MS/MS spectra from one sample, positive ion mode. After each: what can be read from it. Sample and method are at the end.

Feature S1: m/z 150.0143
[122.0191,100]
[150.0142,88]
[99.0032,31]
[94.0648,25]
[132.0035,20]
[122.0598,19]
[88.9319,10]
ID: Neutral losses: H2O to 132.0035, CO to 122.0191. Eluted at 0.5 min.

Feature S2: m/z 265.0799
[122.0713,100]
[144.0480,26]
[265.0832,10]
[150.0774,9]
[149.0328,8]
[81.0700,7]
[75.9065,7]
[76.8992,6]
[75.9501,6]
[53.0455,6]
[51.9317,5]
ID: Ion formula C10H14N2NaO5+; adduct and structure open. A better scan would help confirm this. Eluted at 0.5 min.

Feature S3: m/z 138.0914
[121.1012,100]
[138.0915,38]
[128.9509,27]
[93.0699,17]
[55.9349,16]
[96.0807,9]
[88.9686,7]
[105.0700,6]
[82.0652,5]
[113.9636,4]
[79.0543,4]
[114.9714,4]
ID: Ion formula C8H12NO+; adduct and structure open. Eluted at 0.5 min.

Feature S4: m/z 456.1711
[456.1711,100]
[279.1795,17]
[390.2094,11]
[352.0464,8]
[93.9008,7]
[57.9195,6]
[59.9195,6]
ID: Ion formula probably C17H31N5NaO4S2+. Another ion of the same compound would help confirm this. Eluted at 0.4 min.

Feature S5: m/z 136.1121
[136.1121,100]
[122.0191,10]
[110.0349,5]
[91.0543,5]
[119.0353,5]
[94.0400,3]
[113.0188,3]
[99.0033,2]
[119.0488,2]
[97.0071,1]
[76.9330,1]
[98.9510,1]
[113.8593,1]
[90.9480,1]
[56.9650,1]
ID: Ion formula C9H14N+; adduct and structure open. Eluted at 0.4 min.

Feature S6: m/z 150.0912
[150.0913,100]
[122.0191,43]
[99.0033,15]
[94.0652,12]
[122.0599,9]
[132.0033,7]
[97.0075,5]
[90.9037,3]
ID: Ion formula probably C9H12NO+. Eluted at 0.5 min.

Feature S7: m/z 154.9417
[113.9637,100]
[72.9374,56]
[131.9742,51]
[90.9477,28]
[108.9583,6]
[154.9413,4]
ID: Reads as inorganic or metal-containing ion. Confidence 0.80. Eluted at 0.7 min.

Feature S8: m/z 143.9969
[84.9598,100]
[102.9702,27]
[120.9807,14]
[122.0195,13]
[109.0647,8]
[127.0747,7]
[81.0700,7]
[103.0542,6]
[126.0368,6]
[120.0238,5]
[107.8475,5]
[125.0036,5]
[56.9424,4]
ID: Reads as inorganic or metal-containing ion. Confidence 0.80. Eluted at 0.5 min.

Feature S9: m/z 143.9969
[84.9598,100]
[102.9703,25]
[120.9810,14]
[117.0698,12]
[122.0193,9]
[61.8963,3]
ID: Reads as inorganic or metal-containing ion. Confidence 0.80. Eluted at 1.3 min.

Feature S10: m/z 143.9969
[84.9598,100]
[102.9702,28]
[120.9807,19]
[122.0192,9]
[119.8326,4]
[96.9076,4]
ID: Reads as inorganic or metal-containing ion. Confidence 0.80. Eluted at 0.9 min.

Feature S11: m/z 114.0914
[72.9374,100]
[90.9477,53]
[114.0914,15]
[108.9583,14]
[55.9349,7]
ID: Ion formula probably C6H12NO+. Some main peaks are unassigned, so the spectrum may be mixed. Eluted at 0.9 min.

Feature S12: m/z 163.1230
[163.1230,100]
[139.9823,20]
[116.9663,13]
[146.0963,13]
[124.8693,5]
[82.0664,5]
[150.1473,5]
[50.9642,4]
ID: Ion formula probably C10H15N2+. Eluted at 1.0 min.

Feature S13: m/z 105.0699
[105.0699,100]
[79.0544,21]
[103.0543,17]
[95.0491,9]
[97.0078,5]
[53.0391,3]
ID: Ion formula C8H9+; adduct and structure open. Eluted at 0.6 min.

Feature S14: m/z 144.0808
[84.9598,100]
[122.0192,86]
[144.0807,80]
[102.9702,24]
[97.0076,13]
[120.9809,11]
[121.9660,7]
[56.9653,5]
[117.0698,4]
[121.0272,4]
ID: Ion formula C10H10N+; adduct and structure open. A better scan would help confirm this. Some main peaks are unassigned, so the spectrum may be mixed. Eluted at 1.1 min.

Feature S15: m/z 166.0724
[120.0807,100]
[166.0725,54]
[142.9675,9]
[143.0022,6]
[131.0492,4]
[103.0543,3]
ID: Ion formula probably C6H8N5O+. Some main peaks are unassigned, so the spectrum may be mixed. Eluted at 0.4 min.

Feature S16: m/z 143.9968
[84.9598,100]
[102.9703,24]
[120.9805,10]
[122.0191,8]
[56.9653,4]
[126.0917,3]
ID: Reads as inorganic or metal-containing ion. Confidence 0.80. Eluted at 1.7 min.

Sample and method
Source given for the study: environmental samples
Acquired on: Q Exactive
Method: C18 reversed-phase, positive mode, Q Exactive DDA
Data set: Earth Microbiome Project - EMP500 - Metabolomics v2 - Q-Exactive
